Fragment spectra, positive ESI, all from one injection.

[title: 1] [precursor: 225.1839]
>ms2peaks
m/z: 57.0697, intensity: 392, label: C4H9+ loss of C10H16O2
m/z: 59.0490, intensity: 248, label: C3H7O+ loss of C11H18O
m/z: 69.0696, intensity: 96, label: C5H9+ loss of C9H16O2
m/z: 71.0489, intensity: 108, label: C4H7O+ loss of C10H18O
m/z: 71.0853, intensity: 164, label: C5H11+ loss of C9H14O2
m/z: 73.0282, intensity: 169, label: C3H5O2+ loss of C11H20
m/z: 73.0645, intensity: 1000, label: C4H9O+ loss of C10H16O
m/z: 81.0696, intensity: 108, label: C6H9+ loss of C8H16O2
m/z: 95.0852, intensity: 154, label: C7H11+ loss of C7H14O2
m/z: 99.0437, intensity: 133, label: C5H7O2+ loss of C9H18
m/z: 109.0644, intensity: 137, label: C7H9O+ loss of C7H16O
m/z: 109.1008, intensity: 113, label: C8H13+ loss of C6H12O2
m/z: 123.0800, intensity: 123, label: C8H11O+ loss of C6H14O
m/z: 127.0749, intensity: 149, label: C7H11O2+ loss of C7H14
m/z: 131.1062, intensity: 151, label: C7H15O2+ loss of C7H10
m/z: 137.0957, intensity: 125, label: C9H13O+ loss of C5H12O
m/z: 155.0698, intensity: 437
m/z: 207.1374, intensity: 405
END
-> Likely formula C14H24O2 ([M+H]+, ion C14H25O2+). Estimated probability 0.78. RT = 3.0 min

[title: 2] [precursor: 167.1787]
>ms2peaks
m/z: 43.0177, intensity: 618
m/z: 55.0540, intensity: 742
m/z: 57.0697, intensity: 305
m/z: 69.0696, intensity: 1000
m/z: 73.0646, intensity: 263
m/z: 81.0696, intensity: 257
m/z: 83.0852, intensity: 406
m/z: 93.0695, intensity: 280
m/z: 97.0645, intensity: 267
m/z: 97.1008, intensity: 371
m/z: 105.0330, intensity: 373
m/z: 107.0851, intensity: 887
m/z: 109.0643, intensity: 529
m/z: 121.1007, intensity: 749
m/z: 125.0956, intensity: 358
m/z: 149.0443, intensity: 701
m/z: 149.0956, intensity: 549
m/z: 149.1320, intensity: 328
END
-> The ion is C12H23+. RT = 3.0 min

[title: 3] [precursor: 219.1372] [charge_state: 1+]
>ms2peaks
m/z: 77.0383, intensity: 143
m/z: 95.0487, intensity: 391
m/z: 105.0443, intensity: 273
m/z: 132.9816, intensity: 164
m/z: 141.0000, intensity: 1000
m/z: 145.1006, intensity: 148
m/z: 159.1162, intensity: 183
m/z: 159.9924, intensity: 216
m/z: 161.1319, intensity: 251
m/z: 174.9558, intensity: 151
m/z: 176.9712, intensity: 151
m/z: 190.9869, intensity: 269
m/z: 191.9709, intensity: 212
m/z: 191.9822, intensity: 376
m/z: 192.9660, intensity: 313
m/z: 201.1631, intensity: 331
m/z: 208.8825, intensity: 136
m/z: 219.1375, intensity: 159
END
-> Tentative composition C14H19O2+. This spectrum alone may not be enough to confirm it. RT = 3.0 min

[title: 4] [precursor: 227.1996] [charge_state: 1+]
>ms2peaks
m/z: 55.0540, intensity: 411, label: C4H7+ loss of C10H20O2
m/z: 57.0697, intensity: 1000, label: C4H9+ loss of C10H18O2
m/z: 69.0697, intensity: 854, label: C5H9+ loss of C9H18O2
m/z: 71.0854, intensity: 359, label: C5H11+ loss of C9H16O2
m/z: 81.0695, intensity: 302, label: C6H9+ loss of C8H18O2
m/z: 83.0852, intensity: 606, label: C6H11+ loss of C8H16O2
m/z: 95.0852, intensity: 380, label: C7H11+ loss of C7H16O2
m/z: 97.1008, intensity: 394, label: C7H13+ loss of C7H14O2
m/z: 107.0851, intensity: 298, label: C8H11+ loss of C6H16O2
m/z: 109.1008, intensity: 429, label: C8H13+ loss of C6H14O2
m/z: 121.1007, intensity: 408, label: C9H13+ loss of C5H14O2
m/z: 135.1164, intensity: 334
m/z: 141.0905, intensity: 311, label: C8H13O2+ loss of C6H14
m/z: 149.0958, intensity: 302
m/z: 163.1112, intensity: 327
m/z: 191.1061, intensity: 605
m/z: 209.1167, intensity: 346
m/z: 227.2000, intensity: 318, label: precursor
END
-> Tentatively the lipid FA 14:1 (C14H26O2, [M+H]+). Estimated probability 0.55. RT = 3.0 min

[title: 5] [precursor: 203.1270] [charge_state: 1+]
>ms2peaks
m/z: 57.0697, intensity: 295, label: C4H9+ loss of C6H10O4
m/z: 73.0281, intensity: 1000, label: C3H5O2+ loss of C7H14O2
m/z: 81.0695, intensity: 78, label: C6H9+ loss of C4H10O4
m/z: 87.0437, intensity: 75, label: C4H7O2+ loss of C6H12O2
m/z: 87.0801, intensity: 139, label: C5H11O+ loss of C5H8O3
m/z: 91.0386, intensity: 110, label: C3H7O3+ loss of C7H12O
m/z: 95.0852, intensity: 96, label: C7H11+ loss of C3H8O4
m/z: 105.0694, intensity: 70, label: C8H9+ loss of C2H10O4
m/z: 107.0851, intensity: 63, label: C8H11+ loss of C2H8O4
m/z: 109.1007, intensity: 87, label: C8H13+ loss of C2H6O4
m/z: 119.0851, intensity: 85, label: C9H11+ loss of CH8O4
m/z: 129.0905, intensity: 402, label: C7H13O2+ loss of C3H6O2
m/z: 133.1007, intensity: 100
m/z: 147.1011, intensity: 105, label: C7H15O3+ loss of C3H4O
m/z: 147.1163, intensity: 156
m/z: 158.0806, intensity: 127
m/z: 161.0955, intensity: 311
m/z: 161.1319, intensity: 65
END
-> Likely formula C10H18O4 ([M+H]+, ion C10H19O4+). Estimated probability 0.86. RT = 3.0 min

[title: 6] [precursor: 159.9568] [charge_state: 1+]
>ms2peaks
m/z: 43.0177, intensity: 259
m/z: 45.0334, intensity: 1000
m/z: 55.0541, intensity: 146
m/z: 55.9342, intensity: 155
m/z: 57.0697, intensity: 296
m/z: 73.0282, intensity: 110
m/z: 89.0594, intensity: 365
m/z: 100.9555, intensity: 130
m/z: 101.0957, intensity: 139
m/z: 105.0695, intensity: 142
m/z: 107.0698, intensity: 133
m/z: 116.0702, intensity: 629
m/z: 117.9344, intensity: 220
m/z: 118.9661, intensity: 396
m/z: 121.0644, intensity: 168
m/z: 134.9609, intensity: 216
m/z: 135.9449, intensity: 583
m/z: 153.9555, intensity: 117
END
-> Not annotated. RT = 3.0 min

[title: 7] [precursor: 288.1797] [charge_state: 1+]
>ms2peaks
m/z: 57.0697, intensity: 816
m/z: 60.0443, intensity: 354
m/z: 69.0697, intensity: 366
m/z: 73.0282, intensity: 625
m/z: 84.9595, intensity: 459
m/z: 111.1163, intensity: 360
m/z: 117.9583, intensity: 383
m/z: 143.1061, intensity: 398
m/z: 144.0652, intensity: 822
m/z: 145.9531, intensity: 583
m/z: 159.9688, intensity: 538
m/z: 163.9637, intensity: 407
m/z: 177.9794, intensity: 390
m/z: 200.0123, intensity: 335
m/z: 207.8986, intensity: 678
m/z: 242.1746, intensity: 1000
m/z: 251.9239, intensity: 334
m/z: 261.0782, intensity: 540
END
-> Likely formula C14H25NO5 ([M+H]+, ion C14H26NO5+). Some main peaks are unassigned, so the spectrum may be mixed. RT = 3.0 min

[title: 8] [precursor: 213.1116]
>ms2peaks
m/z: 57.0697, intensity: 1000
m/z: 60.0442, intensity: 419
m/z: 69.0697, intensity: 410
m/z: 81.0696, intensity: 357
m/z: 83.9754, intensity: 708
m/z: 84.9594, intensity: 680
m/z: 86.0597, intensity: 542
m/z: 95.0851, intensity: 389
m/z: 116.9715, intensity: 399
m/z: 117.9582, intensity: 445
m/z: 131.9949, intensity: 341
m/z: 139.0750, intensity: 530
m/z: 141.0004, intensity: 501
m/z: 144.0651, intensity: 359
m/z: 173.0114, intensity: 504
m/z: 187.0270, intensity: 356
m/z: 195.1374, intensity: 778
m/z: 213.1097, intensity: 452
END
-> Tentative composition C11H17O4+. Some main peaks are unassigned, so the spectrum may be mixed. RT = 3.0 min

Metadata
Species: Archangium primigenium
Mass spectrometer: Orbitrap Fusion
Sample metadata: method: Orbitrap Fusion
Project: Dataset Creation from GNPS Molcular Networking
